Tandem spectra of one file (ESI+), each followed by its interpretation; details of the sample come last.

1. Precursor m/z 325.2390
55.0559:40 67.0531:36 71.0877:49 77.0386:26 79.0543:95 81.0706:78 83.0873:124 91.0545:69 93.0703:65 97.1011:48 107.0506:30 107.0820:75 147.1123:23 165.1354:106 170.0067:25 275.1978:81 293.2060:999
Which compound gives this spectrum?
Ion formula C19H33O4+; adduct and structure open. A better scan would help confirm this. Much of the strong signal is not assigned to this ion. Retention 429 s.

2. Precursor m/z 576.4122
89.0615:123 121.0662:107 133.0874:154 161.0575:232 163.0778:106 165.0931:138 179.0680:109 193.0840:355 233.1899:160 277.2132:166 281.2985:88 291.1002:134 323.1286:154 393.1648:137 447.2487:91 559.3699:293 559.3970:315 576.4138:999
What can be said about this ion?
Ion formula C30H58NO9+; adduct and structure open. A better scan would help confirm this. Retention 429 s.

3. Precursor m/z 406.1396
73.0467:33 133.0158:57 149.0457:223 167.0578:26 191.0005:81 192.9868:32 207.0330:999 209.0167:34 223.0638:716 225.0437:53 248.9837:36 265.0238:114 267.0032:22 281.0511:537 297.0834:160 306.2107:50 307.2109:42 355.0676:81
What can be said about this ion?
Reads as siloxane background ion. (p = 0.95). Retention 442 s.

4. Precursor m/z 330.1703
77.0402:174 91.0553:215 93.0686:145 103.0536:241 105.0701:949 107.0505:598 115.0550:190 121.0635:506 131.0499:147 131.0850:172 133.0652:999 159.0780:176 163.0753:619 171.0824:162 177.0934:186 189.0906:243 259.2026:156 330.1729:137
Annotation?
[M+NH4]+ of C19H20O4; a weak lead is c1cc(OCC2CO2)ccc1Cc1ccc(OCC2CO2)cc1 or something close to it. Likely class: Benzene and substituted derivatives. (p = 0.56). Retention 448 s.
Chance of each structure for C19H20O4 [M+NH4]+: 0.30 c1cc(OCC2CO2)ccc1Cc1ccc(OCC2CO2)cc1; 0.12 c1ccc(OCC2CO2)c(Cc2ccccc2OCC2CO2)c1; 0.07 c1ccc(OCC2CO2)c(Cc2ccc(OCC3CO3)cc2)c1; 0.51 none of these
Peak formulas, by exact mass: 330.1729 precursor; 189.0906 C12H13O2+; 163.0753 C10H11O2+; 133.0652 C9H9O+; 131.0850 C10H11+; 131.0499 C9H7O+; 121.0635 C8H9O+; 115.0550 C9H7+; 107.0505 C7H7O+; 105.0701 C8H9+; 103.0536 C8H7+; 93.0686 C7H9+; 91.0553 C7H7+; 77.0402 C6H5+

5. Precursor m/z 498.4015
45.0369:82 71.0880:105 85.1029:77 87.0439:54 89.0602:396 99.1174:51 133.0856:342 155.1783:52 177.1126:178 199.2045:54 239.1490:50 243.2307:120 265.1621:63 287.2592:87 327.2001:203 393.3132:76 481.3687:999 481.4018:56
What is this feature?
Fragments with one fitting formula: 155.1783 C11H23+, 99.1174 C7H15+, 89.0602 C4H9O2+, 87.0439 C4H7O2+. Often a marker: 89.0602 (polyethylene glycol unit); isomers are possible. Retention 458 s.

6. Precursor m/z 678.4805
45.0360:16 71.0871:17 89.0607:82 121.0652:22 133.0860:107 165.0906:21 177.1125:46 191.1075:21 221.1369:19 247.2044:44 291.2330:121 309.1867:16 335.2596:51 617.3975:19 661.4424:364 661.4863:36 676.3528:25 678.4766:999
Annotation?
Ion C35H68NO11+, likely [M+NH4]+ of C35H64O11; structure open. (p = 0.96). Retention 453 s.
Chance of each structure for C35H64O11 [M+NH4]+: 0.49 CCCCCCCCCc1ccc(OCCOCCOCCOCCOCCOCCOCCOCCOCCOCCO)cc1; 0.09 CCCCCCCCCc1ccccc1OCCOCCOCCOCCOCCOCCOCCOCCOCCOCCO; 0.04 CCC(C)CCC(CC)c1ccc(OCCOCCOCCOCCOCCOCCOCCOCCOCCOCCO)cc1; 0.04 CC(C)C(C)CC(C)(C)c1ccc(OCCOCCOCCOCCOCCOCCOCCOCCOCCOCCO)cc1; 0.34 none of these
Peak formulas, by exact mass: 678.4766 precursor; 335.2596 C21H35O3+; 309.1867 C21H25O2+; 291.2330 C19H31O2+; 247.2044 C17H27O+; 221.1369 C10H21O5+; 191.1075 C12H15O2+; 177.1125 C8H17O4+; 165.0906 C10H13O2+; 133.0860 C6H13O3+; 121.0652 C8H9O+; 89.0607 C4H9O2+; 71.0871 C5H11+

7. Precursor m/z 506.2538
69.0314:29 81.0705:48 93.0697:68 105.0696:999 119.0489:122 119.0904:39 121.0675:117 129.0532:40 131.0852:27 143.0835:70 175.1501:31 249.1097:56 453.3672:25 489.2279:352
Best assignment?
Ion C30H36NO6+, likely [M+NH4]+ of C30H32O6; structure open. (p = 0.85). Retention 449 s.
Chance of each structure for C30H32O6 [M+NH4]+: 0.11 Cc1ccc(C2OCC(C3OC(c4ccc(C)cc4)OC4COC(c5ccc(C)cc5)OC43)O2)cc1; 0.89 none of these
Peak formulas, by exact mass: 489.2279 C30H33O6+ (NH3 lost); 119.0489 C8H7O+; 105.0696 C8H9+; 93.0697 C7H9+; 81.0705 C6H9+

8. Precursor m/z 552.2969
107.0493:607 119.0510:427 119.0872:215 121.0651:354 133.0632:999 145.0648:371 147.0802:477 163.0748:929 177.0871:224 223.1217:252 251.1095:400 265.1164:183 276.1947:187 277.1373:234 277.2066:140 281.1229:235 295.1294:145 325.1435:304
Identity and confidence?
Best ion formula, uncertain: C32H42NO7+. (p = 0.80). Retention 433 s.
Peak formulas, by exact mass: 325.1435 C20H21O4+; 276.1947 C17H26NO2+; 163.0748 C10H11O2+; 147.0802 C10H11O+; 145.0648 C10H9O+; 121.0651 C8H9O+; 119.0872 C9H11+; 107.0493 C7H7O+

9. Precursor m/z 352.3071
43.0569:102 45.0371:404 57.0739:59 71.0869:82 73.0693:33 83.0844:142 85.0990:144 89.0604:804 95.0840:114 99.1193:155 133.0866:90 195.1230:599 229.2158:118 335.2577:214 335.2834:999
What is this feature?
Best ion formula, uncertain: C18H42NO5+. A better scan would help confirm this. Retention 438 s.

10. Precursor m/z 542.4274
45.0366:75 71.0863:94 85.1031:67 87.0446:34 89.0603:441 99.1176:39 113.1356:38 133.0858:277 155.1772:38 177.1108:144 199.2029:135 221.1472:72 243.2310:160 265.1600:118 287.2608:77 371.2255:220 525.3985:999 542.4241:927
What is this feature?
Ion C27H60NO9+, likely [M+NH4]+ of C27H56O9; structure open. A better scan would help confirm this. (p = 0.90). Retention 456 s.
Chance of each structure for C27H56O9 [M+NH4]+: 0.40 CCCCCCCCCCCOCCOCCOCCOCCOCCOCCOCCOCCO; 0.60 none of these
Peak formulas, by exact mass: 542.4241 precursor; 525.3985 C27H57O9+ (NH3 lost); 371.2255 C16H35O9+; 243.2310 C15H31O2+; 177.1108 C8H17O4+; 133.0858 C6H13O3+; 89.0603 C4H9O2+; 71.0863 C5H11+

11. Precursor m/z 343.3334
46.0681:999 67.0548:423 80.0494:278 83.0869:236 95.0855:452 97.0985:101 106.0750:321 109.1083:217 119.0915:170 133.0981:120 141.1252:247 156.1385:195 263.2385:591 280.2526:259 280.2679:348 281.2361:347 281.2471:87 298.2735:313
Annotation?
Precursor loses C2H7N to 298.2735. Fragments with one fitting formula: 83.0869 C6H11+, 67.0548 C5H7+. Retention 451 s.

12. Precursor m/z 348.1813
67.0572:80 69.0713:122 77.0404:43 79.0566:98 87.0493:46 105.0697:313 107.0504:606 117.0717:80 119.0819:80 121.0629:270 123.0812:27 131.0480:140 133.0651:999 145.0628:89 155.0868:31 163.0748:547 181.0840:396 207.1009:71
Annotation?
Ion C19H26NO5+, likely [M+NH4]+ of C19H22O5; structure open. (p = 0.86). Retention 449 s.
Chance of each structure for C19H22O5 [M+NH4]+: 0.10 OCC(O)COc1ccc(Cc2ccc(OCC3CO3)cc2)cc1; 0.90 none of these
Peak formulas, by exact mass: 207.1009 C12H15O3+; 163.0748 C10H11O2+; 133.0651 C9H9O+; 131.0480 C9H7O+; 107.0504 C7H7O+; 105.0697 C8H9+; 69.0713 C5H9+

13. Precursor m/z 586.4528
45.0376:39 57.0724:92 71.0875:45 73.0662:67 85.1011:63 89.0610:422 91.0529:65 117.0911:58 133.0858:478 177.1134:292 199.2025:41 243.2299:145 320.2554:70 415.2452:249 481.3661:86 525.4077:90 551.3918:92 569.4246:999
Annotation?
Precursor loses NH3 to 569.4246. Fragments with one fitting formula: 89.0610 C4H9O2+, 85.1011 C6H13+, 73.0662 C4H9O+. Often a marker: 89.0610 (polyethylene glycol unit); isomers are possible. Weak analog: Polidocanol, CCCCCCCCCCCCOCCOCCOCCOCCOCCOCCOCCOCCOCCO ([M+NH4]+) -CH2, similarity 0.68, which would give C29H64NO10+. Retention 453 s.

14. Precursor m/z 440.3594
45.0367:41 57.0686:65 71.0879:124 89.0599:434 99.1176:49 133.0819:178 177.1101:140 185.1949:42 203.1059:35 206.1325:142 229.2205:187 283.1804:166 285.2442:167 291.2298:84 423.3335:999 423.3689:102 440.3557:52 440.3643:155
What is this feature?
Ion C22H50NO7+, likely [M+NH4]+ of C22H46O7; structure open. Likely class: Organooxygen compounds. A better scan would help confirm this. (p = 0.90). Retention 434 s.
Chance of each structure for C22H46O7 [M+NH4]+: 0.37 CCCCCCCCCCOCCOCCOCCOCCOCCOCCO; 0.04 CCCCCCCCC(C)OCCOCCOCCOCCOCCOCCO (in silico); 0.04 CCCCCC(CCC)COCCOCCOCCOCCOCCOCCO; 0.55 none of these
Peak formulas, by exact mass: 440.3557 precursor; 423.3335 C22H47O7+ (NH3 lost); 99.1176 C7H15+; 89.0599 C4H9O2+; 57.0686 C4H9+

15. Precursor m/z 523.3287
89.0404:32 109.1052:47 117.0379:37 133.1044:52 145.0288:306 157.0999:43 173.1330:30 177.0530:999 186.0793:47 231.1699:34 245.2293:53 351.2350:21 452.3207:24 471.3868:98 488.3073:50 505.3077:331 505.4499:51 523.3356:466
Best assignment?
Ion formula C29H47O8+; adduct and structure open. A better scan would help confirm this. Retention 458 s.

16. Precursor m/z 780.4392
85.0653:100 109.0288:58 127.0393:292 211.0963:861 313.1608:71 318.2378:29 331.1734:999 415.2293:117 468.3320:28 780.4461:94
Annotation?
Ion C37H66NO16+, likely [M+NH4]+ of C37H62O16; structure open. Likely class: Saccharolipids. (p = 0.99). Retention 432 s.
Chance of each structure for C37H62O16 [M+NH4]+: 0.28 CC(C)CC(=O)OC1C(CO)OC(OC2(CO)OC(CO)C(OC(=O)CC(C)C)C2OC(=O)CC(C)C)C(OC(=O)CC(C)C)C1OC(=O)CC(C)C; 0.09 CC(C)CC(=O)OCC1OC(COC(=O)CC(C)C)(OC2OC(CO)C(OC(=O)CC(C)C)C(OC(=O)CC(C)C)C2OC(=O)CC(C)C)C(O)C1O; 0.05 CC(C)CC(=O)OCC1OC(CO)(OC2OC(CO)C(OC(=O)CC(C)C)C(O)C2OC(=O)CC(C)C)C(OC(=O)CC(C)C)C1OC(=O)CC(C)C; 0.04 CC(C)CC(=O)OCC1OC(OC2(CO)OC(COC(=O)CC(C)C)C(OC(=O)CC(C)C)C2OC(=O)CC(C)C)C(OC(=O)CC(C)C)C(O)C1O; 0.54 none of these
Peak formulas, by exact mass: 780.4461 precursor; 331.1734 C16H27O7+; 313.1608 C23H21O+; 211.0963 C11H15O4+; 127.0393 C6H7O3+; 109.0288 C6H5O2+; 85.0653 C5H9O+

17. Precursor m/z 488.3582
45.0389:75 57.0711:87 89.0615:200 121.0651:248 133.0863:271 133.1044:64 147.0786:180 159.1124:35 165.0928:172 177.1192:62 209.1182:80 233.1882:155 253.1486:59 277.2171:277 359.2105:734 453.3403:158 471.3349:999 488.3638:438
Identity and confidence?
[M+NH4]+ of C26H46O7, probably CC(C)(C)CC(C)(C)c1ccc(OCCOCCOCCOCCOCCOCCO)cc1. Likely class: Benzene and substituted derivatives. (p = 0.77). Retention 434 s.
Chance of each structure for C26H46O7 [M+NH4]+: 0.77 CC(C)(C)CC(C)(C)c1ccc(OCCOCCOCCOCCOCCOCCO)cc1; 0.23 none of these
Peak formulas, by exact mass: 488.3638 precursor; 471.3349 C26H47O7+ (NH3 lost); 233.1882 C16H25O+; 209.1182 C12H17O3+; 165.0928 C10H13O2+; 121.0651 C8H9O+; 57.0711 C4H9+

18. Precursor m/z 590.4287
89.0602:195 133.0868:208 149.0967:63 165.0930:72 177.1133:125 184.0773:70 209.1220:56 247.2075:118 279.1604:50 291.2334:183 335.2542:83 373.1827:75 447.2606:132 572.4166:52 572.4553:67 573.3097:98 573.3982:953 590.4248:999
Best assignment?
[M+NH4]+ of C31H56O9; a weak lead is CCCCCCCCCc1ccc(OCCOCCOCCOCCOCCOCCOCCOCCO)cc1 or something close to it. (p = 0.52). Retention 457 s.
Chance of each structure for C31H56O9 [M+NH4]+: 0.43 CCCCCCCCCc1ccc(OCCOCCOCCOCCOCCOCCOCCOCCO)cc1; 0.11 CCCCCCC(C)(C)c1ccc(OCCOCCOCCOCCOCCOCCOCCOCCO)cc1; 0.04 CCCCC(CCCC)c1ccc(OCCOCCOCCOCCOCCOCCOCCOCCO)cc1; 0.04 CCC(C)CCC(CC)c1ccc(OCCOCCOCCOCCOCCOCCOCCOCCO)cc1; 0.38 none of these
Peak formulas, by exact mass: 590.4248 precursor; 573.3982 C31H57O9+ (NH3 lost); 572.4166 C31H58NO8+ (H2O lost); 447.2606 C22H39O9+; 291.2334 C19H31O2+; 279.1604 C16H23O4+; 247.2075 C17H27O+; 184.0773 C12H10NO+; 149.0967 C10H13O+

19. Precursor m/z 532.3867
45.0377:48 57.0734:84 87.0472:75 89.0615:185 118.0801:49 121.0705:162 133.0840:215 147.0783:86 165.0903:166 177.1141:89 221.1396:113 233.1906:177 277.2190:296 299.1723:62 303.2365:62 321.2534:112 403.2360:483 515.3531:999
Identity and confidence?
Ion formula C28H54NO8+; adduct and structure open. A better scan would help confirm this. Retention 432 s.

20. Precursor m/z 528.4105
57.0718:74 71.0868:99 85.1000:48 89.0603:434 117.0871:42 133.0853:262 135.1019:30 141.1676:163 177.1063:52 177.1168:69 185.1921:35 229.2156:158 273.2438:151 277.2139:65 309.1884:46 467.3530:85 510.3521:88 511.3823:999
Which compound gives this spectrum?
Ion C26H58NO9+, likely [M+NH4]+ of C26H54O9; structure open. Likely class: Organooxygen compounds. (p = 0.90). Retention 431 s.
Chance of each structure for C26H54O9 [M+NH4]+: 0.49 CCCCCCCCCCOCCOCCOCCOCCOCCOCCOCCOCCO; 0.05 CC(C)CCCCCCCOCCOCCOCCOCCOCCOCCOCCOCCO; 0.46 none of these
Peak formulas, by exact mass: 511.3823 C26H55O9+ (NH3 lost); 277.2139 C18H29O2+; 273.2438 C16H33O3+; 229.2156 C14H29O2+; 133.0853 C6H13O3+; 89.0603 C4H9O2+; 85.1000 C6H13+; 71.0868 C5H11+

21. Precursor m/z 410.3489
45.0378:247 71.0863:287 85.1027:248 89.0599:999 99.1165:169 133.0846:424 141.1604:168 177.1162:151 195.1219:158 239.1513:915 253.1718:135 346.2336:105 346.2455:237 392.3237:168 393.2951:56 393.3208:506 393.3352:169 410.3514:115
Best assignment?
[M+NH4]+ of C21H44O6; a weak lead is 2-[2-[2-[2-(2-undecoxyethoxy)ethoxy]ethoxy]ethoxy]ethanol, CCCCCCCCCCCOCCOCCOCCOCCOCCO or something close to it. Likely class: Organooxygen compounds. (p = 0.62). Retention 456 s.
Chance of each structure for C21H44O6 [M+NH4]+: 0.62 2-[2-[2-[2-(2-undecoxyethoxy)ethoxy]ethoxy]ethoxy]ethanol, CCCCCCCCCCCOCCOCCOCCOCCOCCO; 0.05 CC(C)CCCCCCCCOCCOCCOCCOCCOCCO; 0.33 none of these
Peak formulas, by exact mass: 410.3514 precursor; 393.3208 C21H45O6+ (NH3 lost); 239.1513 C10H23O6+; 195.1219 C8H19O5+; 99.1165 C7H15+; 85.1027 C6H13+; 71.0863 C5H11+

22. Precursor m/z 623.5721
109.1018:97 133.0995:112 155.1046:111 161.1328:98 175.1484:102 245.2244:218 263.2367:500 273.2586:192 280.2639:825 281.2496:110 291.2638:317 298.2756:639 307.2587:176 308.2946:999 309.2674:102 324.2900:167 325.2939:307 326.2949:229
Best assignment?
Fragments with one fitting formula: 161.1328 C12H17+, 109.1018 C8H13+. Retention 456 s.

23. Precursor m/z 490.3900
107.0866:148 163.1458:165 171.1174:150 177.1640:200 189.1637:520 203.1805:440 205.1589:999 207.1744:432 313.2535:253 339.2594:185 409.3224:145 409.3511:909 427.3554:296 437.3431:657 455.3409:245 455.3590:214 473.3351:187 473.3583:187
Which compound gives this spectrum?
Ion C30H52NO4+, likely [M+NH4]+ of C30H48O4; structure open. A better scan would help confirm this. (p = 0.75). Retention 455 s.
Chance of each structure for C30H48O4 [M+NH4]+: 0.27 Maslinic acid, CC1(C)CCC2(C(=O)O)CCC3(C)C(=CCC4C5(C)CC(O)C(O)C(C)(C)C5CCC43C)C2C1; 0.13 Corosolic acid, CC1CCC2(C(=O)O)CCC3(C)C(=CCC4C5(C)CC(O)C(O)C(C)(C)C5CCC43C)C2C1C; 0.05 CC(C)C1CCC2(C(=O)O)CCC3(C)C(=CCC4C5(C)CC(O)C(O)C(C)(C)C5CCC43C)C12; 0.55 none of these
Peak formulas, by exact mass: 437.3431 C30H45O2+ (2 H2O + NH3 lost); 427.3554 C29H47O2+ (CH5NO2 lost); 409.3511 C29H45O+ (CH7NO3 lost); 313.2535 C22H33O+; 207.1744 C14H23O+; 205.1589 C14H21O+; 203.1805 C15H23+; 189.1637 C14H21+; 177.1640 C13H21+; 171.1174 C13H15+; 107.0866 C8H11+

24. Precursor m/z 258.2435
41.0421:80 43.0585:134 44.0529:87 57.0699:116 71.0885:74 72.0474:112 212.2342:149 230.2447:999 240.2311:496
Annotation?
Ion formula C15H32NO2+; adduct and structure open. A better scan would help confirm this. Retention 451 s.

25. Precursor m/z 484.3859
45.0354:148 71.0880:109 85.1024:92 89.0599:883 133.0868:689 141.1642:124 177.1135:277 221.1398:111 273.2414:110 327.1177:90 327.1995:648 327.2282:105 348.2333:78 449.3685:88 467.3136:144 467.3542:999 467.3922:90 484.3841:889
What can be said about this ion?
[M+NH4]+ of C24H50O8; a weak lead is CCCCCCCCCCOCCOCCOCCOCCOCCOCCOCCO or something close to it. Likely class: Organooxygen compounds. (p = 0.53). Retention 428 s.
Chance of each structure for C24H50O8 [M+NH4]+: 0.53 CCCCCCCCCCOCCOCCOCCOCCOCCOCCOCCO; 0.06 CC(C)CCCCCCCOCCOCCOCCOCCOCCOCCOCCO; 0.41 none of these
Peak formulas, by exact mass: 484.3841 precursor; 467.3542 C24H51O8+ (NH3 lost); 327.1995 C14H31O8+; 221.1398 C10H21O5+; 177.1135 C8H17O4+; 141.1642 C10H21+; 133.0868 C6H13O3+; 89.0599 C4H9O2+; 85.1024 C6H13+

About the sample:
Source given for the study: unidentified soil organisms
Instrument: TripleTOF 5600
Study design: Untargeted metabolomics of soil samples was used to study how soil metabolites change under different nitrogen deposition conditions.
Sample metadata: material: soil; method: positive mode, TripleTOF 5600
Title: Nitrogen deposition soil samples
